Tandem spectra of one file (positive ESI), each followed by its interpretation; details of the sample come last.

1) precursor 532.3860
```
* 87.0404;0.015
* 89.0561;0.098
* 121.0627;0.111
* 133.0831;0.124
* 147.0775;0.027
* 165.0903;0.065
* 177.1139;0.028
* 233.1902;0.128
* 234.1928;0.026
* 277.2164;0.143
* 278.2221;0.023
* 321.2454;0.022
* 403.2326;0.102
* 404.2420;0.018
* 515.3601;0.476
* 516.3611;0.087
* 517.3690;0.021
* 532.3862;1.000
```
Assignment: Likely CC(C)(C)CC(C)(C)c1ccc(OCCOCCOCCOCCOCCOCCOCCO)cc1 (C28H50O8, [M+NH4]+). tR 859 s.
Annotated peaks: 403.2326: C20H35O8+ (*c1ccc(OCCOCCOCCOCCOCCOCCOCCO)cc1); 515.3601: C28H51O8+ (loss of NH3); 532.3862: C28H54NO8+ precursor
Ranked candidates for C28H50O8 [M+NH4]+: CC(C)(C)CC(C)(C)c1ccc(OCCOCCOCCOCCOCCOCCOCCO)cc1 76%; CCCCCC(C)(C)c1ccc(OCCOCCOCCOCCOCCOCCOCCO)cc1 4%; none of these 20%

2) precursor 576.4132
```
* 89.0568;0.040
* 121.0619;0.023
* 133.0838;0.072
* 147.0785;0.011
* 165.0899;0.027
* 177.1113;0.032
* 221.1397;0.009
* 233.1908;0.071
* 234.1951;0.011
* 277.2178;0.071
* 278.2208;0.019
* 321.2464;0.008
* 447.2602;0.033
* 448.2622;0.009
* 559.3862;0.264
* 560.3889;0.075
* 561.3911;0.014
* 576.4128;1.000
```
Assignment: Likely Anapoe-X-114, CC(C)(C)CC(C)(C)c1ccc(OCCOCCOCCOCCOCCOCCOCCOCCO)cc1 (C30H54O9, [M+NH4]+). Likely class: Benzene and substituted derivatives. tR 860 s.
Annotated peaks: 447.2602: C22H39O9+ (*c1ccc(OCCOCCOCCOCCOCCOCCOCCOCCO)cc1); 559.3862: C30H55O9+ (loss of NH3); 576.4128: C30H58NO9+ precursor
Ranked candidates for C30H54O9 [M+NH4]+: Anapoe-X-114, CC(C)(C)CC(C)(C)c1ccc(OCCOCCOCCOCCOCCOCCOCCOCCO)cc1 75%; CCCCCCCCc1ccc(OCCOCCOCCOCCOCCOCCOCCOCCO)cc1 4%; none of these 21%

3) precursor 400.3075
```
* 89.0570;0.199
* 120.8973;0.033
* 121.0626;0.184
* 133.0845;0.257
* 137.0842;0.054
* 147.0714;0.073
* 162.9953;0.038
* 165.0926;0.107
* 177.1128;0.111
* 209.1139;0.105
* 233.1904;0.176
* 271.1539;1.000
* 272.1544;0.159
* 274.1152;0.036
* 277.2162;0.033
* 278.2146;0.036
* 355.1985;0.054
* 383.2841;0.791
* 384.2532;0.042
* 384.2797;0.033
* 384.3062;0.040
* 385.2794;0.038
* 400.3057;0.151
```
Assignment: Ion formula C22H42NO5+; adduct and structure open. This scan alone may not settle the call. tR 860 s.

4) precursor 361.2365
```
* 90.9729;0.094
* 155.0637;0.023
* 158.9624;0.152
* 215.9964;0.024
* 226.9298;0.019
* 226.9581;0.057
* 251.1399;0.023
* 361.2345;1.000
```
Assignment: Tentative composition C20H34NaO4+. This scan alone may not settle the call. tR 861 s.

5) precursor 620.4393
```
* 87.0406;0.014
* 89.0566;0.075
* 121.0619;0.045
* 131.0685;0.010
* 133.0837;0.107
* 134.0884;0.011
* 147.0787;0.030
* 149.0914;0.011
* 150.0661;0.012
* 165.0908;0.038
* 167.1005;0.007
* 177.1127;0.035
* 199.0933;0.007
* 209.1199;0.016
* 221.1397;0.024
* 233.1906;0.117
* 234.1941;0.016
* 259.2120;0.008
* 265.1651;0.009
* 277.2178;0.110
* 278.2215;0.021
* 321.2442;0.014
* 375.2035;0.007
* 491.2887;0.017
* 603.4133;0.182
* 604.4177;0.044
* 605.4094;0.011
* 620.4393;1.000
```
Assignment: [M+NH4]+ of C32H58O10; best candidate, uncertain: Igepal CA, CC(C)(C)CC(C)(C)c1ccc(OCCOCCOCCOCCOCCOCCOCCOCCOCCO)cc1. tR 862 s.
Annotated peaks: 131.0685: C6H11O3+; 265.1651: C12H25O6+; 603.4133: C32H59O10+ (loss of NH3); 620.4393: C32H62NO10+ precursor
Ranked candidates for C32H58O10 [M+NH4]+: Igepal CA, CC(C)(C)CC(C)(C)c1ccc(OCCOCCOCCOCCOCCOCCOCCOCCOCCO)cc1 59%; CCCCCCCCc1ccc(OCCOCCOCCOCCOCCOCCOCCOCCOCCO)cc1 13%; none of these 28%

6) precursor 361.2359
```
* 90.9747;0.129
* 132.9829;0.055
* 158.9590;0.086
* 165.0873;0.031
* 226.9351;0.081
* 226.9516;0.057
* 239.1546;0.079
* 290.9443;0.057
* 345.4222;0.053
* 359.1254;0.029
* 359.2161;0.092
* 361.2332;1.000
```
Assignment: Tentative composition C20H34NaO4+. This scan alone may not settle the call. tR 862 s.

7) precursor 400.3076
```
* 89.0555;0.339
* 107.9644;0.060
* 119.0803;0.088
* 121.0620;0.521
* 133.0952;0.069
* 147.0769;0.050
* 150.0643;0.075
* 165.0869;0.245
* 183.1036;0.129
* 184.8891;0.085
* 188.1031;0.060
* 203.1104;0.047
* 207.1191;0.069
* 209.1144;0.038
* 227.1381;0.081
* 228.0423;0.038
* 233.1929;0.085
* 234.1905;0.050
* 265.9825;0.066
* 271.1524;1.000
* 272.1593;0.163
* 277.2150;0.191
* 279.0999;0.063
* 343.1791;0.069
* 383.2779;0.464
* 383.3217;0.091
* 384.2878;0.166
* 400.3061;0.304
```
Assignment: [M+NH4]+ of C22H38O5; best candidate, uncertain: Triton X-45(n=4), CC(C)(C)CC(C)(C)c1ccc(OCCOCCOCCOCCO)cc1. Likely class: Benzene and substituted derivatives. This scan alone may not settle the call. tR 862 s.
Annotated peaks: 271.1524: C14H23O5+; 383.2779: C22H39O5+ (loss of NH3); 400.3061: C22H42NO5+ precursor
Ranked candidates for C22H38O5 [M+NH4]+: Triton X-45(n=4), CC(C)(C)CC(C)(C)c1ccc(OCCOCCOCCOCCO)cc1 52%; none of these 48%

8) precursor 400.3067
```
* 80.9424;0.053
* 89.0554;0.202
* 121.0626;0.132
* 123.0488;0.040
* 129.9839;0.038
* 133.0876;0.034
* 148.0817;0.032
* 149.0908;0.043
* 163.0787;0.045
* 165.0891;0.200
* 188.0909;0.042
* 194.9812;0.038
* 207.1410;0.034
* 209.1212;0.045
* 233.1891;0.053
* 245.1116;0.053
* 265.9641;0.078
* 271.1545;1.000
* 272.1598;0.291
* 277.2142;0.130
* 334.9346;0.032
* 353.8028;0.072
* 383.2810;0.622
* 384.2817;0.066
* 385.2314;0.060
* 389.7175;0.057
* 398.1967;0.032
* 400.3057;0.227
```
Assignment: Tentative composition C22H42NO5+. tR 863 s.
Annotated peaks: 188.0909: C8H14NO4+; 271.1545: C14H23O5+; 383.2810: C22H39O5+ (loss of NH3); 400.3057: C22H42NO5+ precursor

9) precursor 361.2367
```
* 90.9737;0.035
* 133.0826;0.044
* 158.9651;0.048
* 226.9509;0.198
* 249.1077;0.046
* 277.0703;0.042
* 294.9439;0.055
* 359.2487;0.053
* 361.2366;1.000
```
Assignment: Tentative composition C20H34NaO4+. This scan alone may not settle the call. tR 864 s.

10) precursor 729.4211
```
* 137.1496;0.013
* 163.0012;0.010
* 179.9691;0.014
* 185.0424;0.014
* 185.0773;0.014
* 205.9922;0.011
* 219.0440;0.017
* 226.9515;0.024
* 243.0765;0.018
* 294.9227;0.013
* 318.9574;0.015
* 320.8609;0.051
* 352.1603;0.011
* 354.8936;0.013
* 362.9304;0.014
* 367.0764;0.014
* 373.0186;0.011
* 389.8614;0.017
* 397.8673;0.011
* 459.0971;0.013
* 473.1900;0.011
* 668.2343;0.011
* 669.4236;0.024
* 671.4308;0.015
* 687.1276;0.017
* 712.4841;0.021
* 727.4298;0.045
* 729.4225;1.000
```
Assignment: Tentative composition C39H62NaO11+. This scan alone may not settle the call. tR 868 s.

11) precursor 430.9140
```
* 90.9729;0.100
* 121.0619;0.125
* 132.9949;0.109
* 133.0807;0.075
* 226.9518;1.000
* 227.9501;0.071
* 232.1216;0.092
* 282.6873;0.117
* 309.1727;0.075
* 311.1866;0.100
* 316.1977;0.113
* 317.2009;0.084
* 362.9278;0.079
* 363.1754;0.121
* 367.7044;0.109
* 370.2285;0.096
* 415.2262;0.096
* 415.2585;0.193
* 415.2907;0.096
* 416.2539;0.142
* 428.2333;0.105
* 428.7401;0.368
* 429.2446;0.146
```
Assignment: Likely inorganic or metal-containing ion. This scan alone may not settle the call. tR 870 s.

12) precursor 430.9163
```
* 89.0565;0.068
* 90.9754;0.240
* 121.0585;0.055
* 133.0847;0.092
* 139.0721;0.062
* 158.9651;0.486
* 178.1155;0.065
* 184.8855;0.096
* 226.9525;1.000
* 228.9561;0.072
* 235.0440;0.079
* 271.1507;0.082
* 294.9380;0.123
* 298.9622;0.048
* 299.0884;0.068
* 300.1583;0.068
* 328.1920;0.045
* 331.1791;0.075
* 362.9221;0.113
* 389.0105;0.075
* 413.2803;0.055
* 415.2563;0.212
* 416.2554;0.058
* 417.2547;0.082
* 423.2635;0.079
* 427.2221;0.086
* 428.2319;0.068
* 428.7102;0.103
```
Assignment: Likely inorganic or metal-containing ion. This scan alone may not settle the call. tR 871 s.

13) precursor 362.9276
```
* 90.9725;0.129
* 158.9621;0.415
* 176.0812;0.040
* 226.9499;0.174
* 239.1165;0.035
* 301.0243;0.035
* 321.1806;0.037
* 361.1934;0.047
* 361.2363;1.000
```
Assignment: Likely inorganic or metal-containing ion. This scan alone may not settle the call. tR 872 s.

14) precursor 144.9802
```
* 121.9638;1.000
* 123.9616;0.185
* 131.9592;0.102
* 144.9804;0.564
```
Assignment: Likely inorganic or metal-containing ion. This scan alone may not settle the call. tR 873 s.

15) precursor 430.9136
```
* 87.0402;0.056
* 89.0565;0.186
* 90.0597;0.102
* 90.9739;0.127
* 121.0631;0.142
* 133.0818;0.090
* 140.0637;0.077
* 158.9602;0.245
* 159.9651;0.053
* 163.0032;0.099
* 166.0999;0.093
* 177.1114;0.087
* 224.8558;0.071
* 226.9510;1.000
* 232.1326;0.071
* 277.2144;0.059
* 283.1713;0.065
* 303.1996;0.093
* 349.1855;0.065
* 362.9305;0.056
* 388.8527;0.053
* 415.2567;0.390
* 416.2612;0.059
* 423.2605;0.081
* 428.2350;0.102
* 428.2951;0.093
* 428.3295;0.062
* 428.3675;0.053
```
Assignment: Likely inorganic or metal-containing ion. This scan alone may not settle the call. tR 873 s.

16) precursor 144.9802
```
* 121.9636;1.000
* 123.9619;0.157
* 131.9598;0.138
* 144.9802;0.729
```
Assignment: Likely inorganic or metal-containing ion. This scan alone may not settle the call. tR 874 s.

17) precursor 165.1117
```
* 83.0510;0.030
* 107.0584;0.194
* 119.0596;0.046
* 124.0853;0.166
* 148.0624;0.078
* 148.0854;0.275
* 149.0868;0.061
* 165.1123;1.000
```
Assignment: Tentative composition C8H13N4+. tR 874 s.
Annotated peaks: 107.0584: C6H7N2+ (loss of C2H6N2); 119.0596: C7H7N2+ (loss of CH6N2); 124.0853: C6H10N3+ (loss of C2H3N); 148.0854: C8H10N3+ (loss of NH3); 165.1123: C8H13N4+ precursor

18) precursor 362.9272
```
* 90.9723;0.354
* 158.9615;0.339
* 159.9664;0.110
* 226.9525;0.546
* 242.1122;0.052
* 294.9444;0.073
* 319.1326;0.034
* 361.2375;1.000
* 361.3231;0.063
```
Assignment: Likely inorganic or metal-containing ion. This scan alone may not settle the call. tR 875 s.

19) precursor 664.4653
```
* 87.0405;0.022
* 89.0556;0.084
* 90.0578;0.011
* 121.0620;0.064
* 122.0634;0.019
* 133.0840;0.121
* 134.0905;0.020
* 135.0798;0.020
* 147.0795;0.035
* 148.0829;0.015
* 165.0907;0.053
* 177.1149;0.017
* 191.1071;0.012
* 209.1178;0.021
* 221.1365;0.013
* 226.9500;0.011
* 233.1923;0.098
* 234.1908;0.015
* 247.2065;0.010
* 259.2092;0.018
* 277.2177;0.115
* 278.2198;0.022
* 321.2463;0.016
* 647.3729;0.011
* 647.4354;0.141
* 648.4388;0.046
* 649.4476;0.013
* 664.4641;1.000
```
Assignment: [M+NH4]+ of C34H62O11; best candidate, uncertain: Oxtoxynol-10, CC(C)(C)CC(C)(C)c1ccc(OCCOCCOCCOCCOCCOCCOCCOCCOCCOCCO)cc1. tR 875 s.
Annotated peaks: 135.0798: C9H11O+; 191.1071: C12H15O2+; 209.1178: C12H17O3+; 221.1365: C10H21O5+; 247.2065: C17H27O+; 647.4354: C34H63O11+ (loss of NH3); 664.4641: C34H66NO11+ precursor
Ranked candidates for C34H62O11 [M+NH4]+: Oxtoxynol-10, CC(C)(C)CC(C)(C)c1ccc(OCCOCCOCCOCCOCCOCCOCCOCCOCCOCCO)cc1 58%; CCCCCCCCc1ccc(OCCOCCOCCOCCOCCOCCOCCOCCOCCOCCO)cc1 10%; CCCCCC(C)(C)c1ccc(OCCOCCOCCOCCOCCOCCOCCOCCOCCOCCO)cc1 4%; none of these 28%

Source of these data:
Instrument: maXis 4G
Run type: blank
Study: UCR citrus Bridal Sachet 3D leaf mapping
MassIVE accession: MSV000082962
